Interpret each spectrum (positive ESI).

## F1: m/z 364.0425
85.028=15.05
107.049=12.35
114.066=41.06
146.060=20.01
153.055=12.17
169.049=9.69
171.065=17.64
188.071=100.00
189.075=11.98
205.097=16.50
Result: Candidate ion formulas, none certain: C15H14N3O4S2+ (score 0.30, explains 93%). Fragments with one fitting formula: 153.055 C8H9O3+, 114.066 C4H8N3O+, 107.049 C7H7O+, 85.028 C4H5O2+. tR 52 s.

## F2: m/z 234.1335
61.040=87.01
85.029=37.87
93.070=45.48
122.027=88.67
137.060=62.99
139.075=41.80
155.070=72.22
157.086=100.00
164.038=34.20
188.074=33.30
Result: Likely formula C10H16O5 ([M+NH4]+, ion C10H20NO5+). A better scan would help confirm this. tR 52 s.
Annotated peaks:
85.029 C4H5O2+
93.070 C7H9+
137.060 C8H9O2+
139.075 C8H11O2+
155.070 C8H11O3+
157.086 C8H13O3+

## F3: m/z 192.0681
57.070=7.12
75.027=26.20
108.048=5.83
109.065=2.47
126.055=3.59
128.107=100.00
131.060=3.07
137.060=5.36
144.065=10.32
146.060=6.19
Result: Candidate ion formulas, none certain: C7H14NO3S+ (score 0.85, explains 81%). The first would be C7H13NO3S as [M+H]+. Assuming C7H14NO3S+: assigned ions: 144.065 C6H10NO3+, 128.107 C7H14NO+, 108.048 C3H10NOS+, 75.027 C3H7S+, 57.070 C4H9+. Losses from the precursor: CH4S to 144.065. tR 53 s.

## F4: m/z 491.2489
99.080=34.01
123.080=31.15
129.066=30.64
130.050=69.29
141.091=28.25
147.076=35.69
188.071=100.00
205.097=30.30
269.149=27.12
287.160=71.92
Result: Likely formula C24H34N4O7 ([M+H]+, ion C24H35N4O7+). Class: Carboxylic acids and derivatives. tR 53 s.
Annotated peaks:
99.080 C6H11O+
123.080 C8H11O+
129.066 C5H9N2O2+
130.050 C5H8NO3+
141.091 C8H13O2+
147.076 C5H11N2O3+
188.071 C11H10NO2+
205.097 C11H13N2O2+
269.149 C13H21N2O4+
287.160 C13H23N2O5+

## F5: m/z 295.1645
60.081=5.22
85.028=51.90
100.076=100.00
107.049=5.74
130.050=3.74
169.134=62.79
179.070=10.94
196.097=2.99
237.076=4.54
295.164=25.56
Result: Candidate ion formulas, none certain: C15H23N2O4+ (score 0.89, explains 83%). The first would be C15H22N2O4 as [M+H]+. Assuming C15H23N2O4+: peaks explained: 179.070 C10H11O3+, 169.134 C9H17N2O+, 107.049 C7H7O+, 100.076 C5H10NO+, 85.028 C4H5O2+, 60.081 C3H10N+. tR 53 s.

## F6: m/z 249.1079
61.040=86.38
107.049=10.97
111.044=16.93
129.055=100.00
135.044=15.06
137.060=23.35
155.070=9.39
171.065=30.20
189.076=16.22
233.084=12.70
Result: Likely formula C9H16N2O6 ([M+H]+, ion C9H17N2O6+). tR 53 s.
Annotated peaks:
107.049 C7H7O+
111.044 C6H7O2+
129.055 C6H9O3+
135.044 C8H7O2+
137.060 C8H9O2+
155.070 C8H11O3+
171.065 C8H11O4+
189.076 C8H13O5+

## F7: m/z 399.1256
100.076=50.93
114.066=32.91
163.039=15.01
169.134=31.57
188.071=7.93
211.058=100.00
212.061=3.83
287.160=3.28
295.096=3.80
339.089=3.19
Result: Fragments with one fitting formula: 169.134 C9H17N2O+, 114.066 C4H8N3O+, 100.076 C5H10NO+. tR 54 s.

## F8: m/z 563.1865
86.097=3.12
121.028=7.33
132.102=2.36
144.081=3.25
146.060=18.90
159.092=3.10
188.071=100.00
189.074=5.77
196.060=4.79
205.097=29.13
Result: Candidate ion formulas, none certain: C26H31N2O12+ (score 0.45, explains 93%). tR 54 s.

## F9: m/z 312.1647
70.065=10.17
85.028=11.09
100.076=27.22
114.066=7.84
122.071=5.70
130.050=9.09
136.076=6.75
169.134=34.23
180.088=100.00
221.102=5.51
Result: The ion is C12H26NO8+. A better scan would help confirm this. tR 54 s.

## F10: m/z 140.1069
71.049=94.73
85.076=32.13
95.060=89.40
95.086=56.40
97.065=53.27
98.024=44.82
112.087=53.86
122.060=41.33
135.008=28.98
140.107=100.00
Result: Best ion formula, uncertain: C8H14NO+. tR 54 s.

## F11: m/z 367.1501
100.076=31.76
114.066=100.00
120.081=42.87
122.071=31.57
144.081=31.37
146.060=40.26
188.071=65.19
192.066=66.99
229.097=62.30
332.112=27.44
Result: Likely formula C17H22N2O7 ([M+H]+, ion C17H23N2O7+). tR 54 s.
Annotated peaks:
100.076 C5H10NO+
120.081 C8H10N+
144.081 C10H10N+
146.060 C9H8NO+
188.071 C11H10NO2+
192.066 C10H10NO3+
229.097 C13H13N2O2+
332.112 C17H18NO6+

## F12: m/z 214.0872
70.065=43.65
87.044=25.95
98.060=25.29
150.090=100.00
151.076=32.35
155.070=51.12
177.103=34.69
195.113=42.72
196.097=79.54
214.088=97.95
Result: Best ion formula, uncertain: C8H17NNaO2S+. This ion alone may not settle the call. tR 55 s.

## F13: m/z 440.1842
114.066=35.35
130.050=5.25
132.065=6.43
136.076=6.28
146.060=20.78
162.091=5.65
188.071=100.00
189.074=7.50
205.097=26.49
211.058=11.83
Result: Candidate ion formulas, none certain: C20H30N3O6S+ (score 0.48, explains 95%). Fragments with one fitting formula: 136.076 C8H10NO+, 132.065 C5H10NO3+, 130.050 C5H8NO3+, 114.066 C4H8N3O+. tR 55 s.

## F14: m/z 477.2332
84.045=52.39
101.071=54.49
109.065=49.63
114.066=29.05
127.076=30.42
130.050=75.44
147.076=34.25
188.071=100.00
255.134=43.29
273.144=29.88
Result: Fragments with one fitting formula: 147.076 C5H11N2O3+, 130.050 C5H8NO3+, 127.076 C7H11O2+, 114.066 C4H8N3O+, 109.065 C7H9O+, 101.071 C4H9N2O+, 84.045 C4H6NO+. Commonly read as 84.045 (glutamate or glutamine fragment), though other structures fit. tR 56 s.

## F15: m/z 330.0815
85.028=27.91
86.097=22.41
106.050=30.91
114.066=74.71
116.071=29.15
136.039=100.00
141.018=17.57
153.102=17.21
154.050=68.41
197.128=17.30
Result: Best ion formula, uncertain: C13H16NO9+. tR 56 s.
Annotated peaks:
85.028 C4H5O2+
86.097 C5H12N+
106.050 C3H8NO3+
116.071 C5H10NO2+
136.039 C7H6NO2+
141.018 C6H5O4+
154.050 C7H8NO3+

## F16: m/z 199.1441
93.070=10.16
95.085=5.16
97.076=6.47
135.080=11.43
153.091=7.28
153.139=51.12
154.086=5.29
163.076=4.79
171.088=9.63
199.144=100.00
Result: The ion is C10H19N2O2+. tR 57 s.
Candidates, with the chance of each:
30% Homoveratrylamine, COc1ccc(CCN)cc1OC as [M+NH4]+
15% 2-(3-cyanopropylamino)-4-methylpentanoic acid, CC(C)CC(NCCCC#N)C(=O)O as [M+H]+
55% not listed
Annotated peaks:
93.070 C7H9+
95.085 C7H11+
97.076 C5H9N2+
135.080 C9H11O+
153.091 C9H13O2+
153.139 C9H17N2+
154.086 C8H12NO2+
199.144 precursor

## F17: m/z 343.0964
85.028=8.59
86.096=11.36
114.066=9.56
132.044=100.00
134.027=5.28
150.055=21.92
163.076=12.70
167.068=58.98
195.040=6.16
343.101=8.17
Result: Fragments with one fitting formula: 114.066 C4H8N3O+, 86.096 C5H12N+, 85.028 C4H5O2+. tR 58 s.

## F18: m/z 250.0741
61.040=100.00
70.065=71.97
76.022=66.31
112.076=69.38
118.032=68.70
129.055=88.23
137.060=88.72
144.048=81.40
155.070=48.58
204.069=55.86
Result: Likely formula C9H15NO5S ([M+H]+, ion C9H16NO5S+). tR 58 s.
Candidates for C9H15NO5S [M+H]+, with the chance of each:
15% CC(=O)NC(CSCC(C)C(=O)O)C(=O)O
10% 3-[(2R)-2-acetamido-2-carboxyethyl]sulfanylbutanoic acid, CC(=O)NC(CSC(C)CC(=O)O)C(=O)O
75% not listed
Annotated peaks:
70.065 C4H8N+
76.022 C2H6NS+
112.076 C6H10NO+
118.032 C4H8NOS+
129.055 C6H9O3+
137.060 C8H9O2+
144.048 C6H10NOS+
155.070 C8H11O3+
204.069 C8H14NO3S+

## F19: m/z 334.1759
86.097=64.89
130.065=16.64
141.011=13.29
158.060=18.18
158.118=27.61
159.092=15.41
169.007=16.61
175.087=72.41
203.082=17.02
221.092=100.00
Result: Likely calcium adduct ion: CaC11H31N2O5Na+. tR 59 s.

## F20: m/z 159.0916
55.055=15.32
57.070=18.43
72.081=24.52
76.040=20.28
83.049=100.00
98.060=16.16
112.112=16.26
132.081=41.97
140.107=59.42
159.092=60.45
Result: Best ion formula, uncertain: C10H11N2+. Some main peaks are unassigned, so the spectrum may be mixed. tR 59 s.

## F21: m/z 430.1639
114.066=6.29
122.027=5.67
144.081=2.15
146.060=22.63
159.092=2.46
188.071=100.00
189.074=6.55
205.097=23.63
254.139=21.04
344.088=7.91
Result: Candidate ion formulas, none certain: C18H28N3O7S+ (score 0.57, explains 89%). The first would be C18H27N3O7S as [M+H]+. Assuming C18H28N3O7S+: fragments: 254.139 C13H20NO4+, 205.097 C11H13N2O2+, 188.071 C11H10NO2+, 146.060 C9H8NO+, 122.027 C3H8NO2S+, 114.066 C4H8N3O+. tR 59 s.

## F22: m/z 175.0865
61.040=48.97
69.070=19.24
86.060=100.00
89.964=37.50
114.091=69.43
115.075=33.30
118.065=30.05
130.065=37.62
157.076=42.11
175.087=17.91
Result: Likely formula C10H10N2O ([M+H]+, ion C10H11N2O+). tR 59 s.
Candidates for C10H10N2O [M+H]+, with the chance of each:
13% 2-amino-1-(1H-indol-3-yl)ethanone, NCC(=O)c1c[nH]c2ccccc12
3% N-(1H-indol-3-ylmethyl)formamide, O=CNCc1c[nH]c2ccccc12
84% not listed
Annotated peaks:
86.060 C4H8NO+
118.065 C8H8N+
130.065 C9H8N+
157.076 C10H9N2+
175.087 precursor

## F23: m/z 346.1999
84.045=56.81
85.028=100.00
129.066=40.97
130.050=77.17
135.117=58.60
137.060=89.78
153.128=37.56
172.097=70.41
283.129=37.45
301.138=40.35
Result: Candidate ion formulas, none certain: C20H28NO4+ (score 0.10, explains 73%). Fragments with one fitting formula: 172.097 C8H14NO3+, 153.128 C10H17O+, 135.117 C10H15+, 130.050 C5H8NO3+, 129.066 C5H9N2O2+, 85.028 C4H5O2+, 84.045 C4H6NO+. Commonly read as 84.045 (glutamate or glutamine fragment), though other structures fit. tR 60 s.

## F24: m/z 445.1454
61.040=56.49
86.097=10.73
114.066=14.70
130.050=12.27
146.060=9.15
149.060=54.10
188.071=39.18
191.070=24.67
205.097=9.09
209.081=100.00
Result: Fragments with one fitting formula: 130.050 C5H8NO3+, 114.066 C4H8N3O+, 86.097 C5H12N+. tR 60 s.

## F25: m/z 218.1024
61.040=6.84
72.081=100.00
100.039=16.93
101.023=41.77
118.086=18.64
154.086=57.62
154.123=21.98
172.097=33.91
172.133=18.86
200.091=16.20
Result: Tentatively 2-(3-carboxypropanoylamino)-3-methylbutanoic acid, CC(C)C(NC(=O)CCC(=O)O)C(=O)O (C9H15NO5, [M+H]+). Class: Carboxylic acids and derivatives. tR 60 s.
Candidates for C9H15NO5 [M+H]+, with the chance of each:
69% 2-(3-carboxypropanoylamino)-3-methylbutanoic acid, CC(C)C(NC(=O)CCC(=O)O)C(=O)O
4% N-(3-carboxypropanoyl)-norvaline, CCCC(NC(=O)CCC(=O)O)C(=O)O
27% not listed
Annotated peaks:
72.081 C4H10N+
100.039 C4H6NO2+
101.023 C4H5O3+
118.086 C5H12NO2+
154.086 C8H12NO2+
172.097 C8H14NO3+
200.091 C9H14NO4+

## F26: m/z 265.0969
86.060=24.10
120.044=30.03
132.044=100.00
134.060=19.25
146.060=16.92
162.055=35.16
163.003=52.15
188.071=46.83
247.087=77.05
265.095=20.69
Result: Likely formula C16H12N2O2 ([M+H]+, ion C16H13N2O2+). tR 61 s.
Candidates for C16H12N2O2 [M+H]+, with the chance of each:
29% 2-(3-oxo-1,2-dihydroindol-2-yl)-1,2-dihydroindol-3-one, O=C1c2ccccc2NC1C1Nc2ccccc2C1=O
5% 3-(2-oxo-1,3-dihydroindol-3-yl)-1,3-dihydroindol-2-one, O=C1Nc2ccccc2C1C1C(=O)Nc2ccccc21
4% 1-(3-oxo-1,2-dihydroindol-2-yl)-2H-indol-3-one, O=C1CN(C2Nc3ccccc3C2=O)c2ccccc21
62% not listed
Annotated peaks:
120.044 C7H6NO+
132.044 C8H6NO+
134.060 C8H8NO+
146.060 C9H8NO+
162.055 C9H8NO2+
188.071 C11H10NO2+
247.087 C16H11N2O+
265.095 precursor

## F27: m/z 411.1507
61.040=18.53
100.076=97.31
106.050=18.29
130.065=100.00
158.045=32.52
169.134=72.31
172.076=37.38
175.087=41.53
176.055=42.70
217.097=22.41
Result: Candidate ion formulas, none certain: C17H23N4O8+ (score 0.37, explains 96%). Fragments with one fitting formula: 169.134 C9H17N2O+, 158.045 C6H8NO4+, 130.065 C9H8N+, 106.050 C3H8NO3+, 100.076 C5H10NO+. Commonly read as 130.065 (indole methylene), though other structures fit. tR 62 s.

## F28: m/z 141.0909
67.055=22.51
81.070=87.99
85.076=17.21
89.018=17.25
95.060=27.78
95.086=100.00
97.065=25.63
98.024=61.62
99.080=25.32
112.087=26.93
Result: Likely formula C8H12O2 ([M+H]+, ion C8H13O2+). tR 62 s.
Annotated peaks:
67.055 C5H7+
81.070 C6H9+
95.086 C7H11+
97.065 C6H9O+
99.080 C6H11O+

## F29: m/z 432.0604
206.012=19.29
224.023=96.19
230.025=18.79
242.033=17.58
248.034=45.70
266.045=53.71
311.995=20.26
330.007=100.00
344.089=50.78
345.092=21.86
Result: Unassigned. tR 62 s.

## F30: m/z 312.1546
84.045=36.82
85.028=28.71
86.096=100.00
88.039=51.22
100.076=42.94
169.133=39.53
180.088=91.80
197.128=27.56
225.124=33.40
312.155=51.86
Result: Fragments with one fitting formula: 100.076 C5H10NO+, 88.039 C3H6NO2+, 86.096 C5H12N+, 85.028 C4H5O2+, 84.045 C4H6NO+. Commonly read as 86.096 (leucine or isoleucine immonium), 84.045 (glutamate or glutamine fragment), though other structures fit. tR 64 s.

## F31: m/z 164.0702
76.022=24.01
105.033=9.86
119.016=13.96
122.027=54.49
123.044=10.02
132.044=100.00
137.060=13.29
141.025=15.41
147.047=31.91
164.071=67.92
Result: Likely formula C9H9NO2 ([M+H]+, ion C9H10NO2+). tR 64 s.

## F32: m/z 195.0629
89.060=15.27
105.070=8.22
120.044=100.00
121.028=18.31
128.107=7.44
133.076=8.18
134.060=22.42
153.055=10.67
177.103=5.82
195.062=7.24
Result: Best ion formula, uncertain: C8H12NaO4+. This ion alone may not settle the call. Some main peaks are unassigned, so the spectrum may be mixed. tR 64 s.

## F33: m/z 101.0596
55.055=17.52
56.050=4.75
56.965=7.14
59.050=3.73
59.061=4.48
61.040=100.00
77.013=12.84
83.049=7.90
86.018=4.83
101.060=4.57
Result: Likely formula C5H8O2 ([M+H]+, ion C5H9O2+). Some main peaks are unassigned, so the spectrum may be mixed. tR 64 s.

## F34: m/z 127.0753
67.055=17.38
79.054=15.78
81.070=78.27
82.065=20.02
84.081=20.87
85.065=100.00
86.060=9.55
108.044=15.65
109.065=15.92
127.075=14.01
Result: Losses from the precursor: H2O to 109.065, C2H2O to 85.065, CH2O2 to 81.070, C2H4O2 to 67.055. Fragments with one fitting formula: 109.065 C7H9O+, 86.060 C4H8NO+, 85.065 C5H9O+, 82.065 C5H8N+, 81.070 C6H9+, 79.054 C6H7+, 67.055 C5H7+. tR 65 s.

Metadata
Organism or sample type: Homo sapiens
Mass spectrometer: Q Exactive
Study design: Urine from children with or without type 1 diabetes and with normal weight or overweight was profiled by untargeted LC-MS/MS. The dataset served as a test set for Ion Identity Molecular Networking. Solvent blanks were included.
Sample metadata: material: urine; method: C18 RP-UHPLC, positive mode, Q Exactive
Dataset: IIN - Seed Urine Data
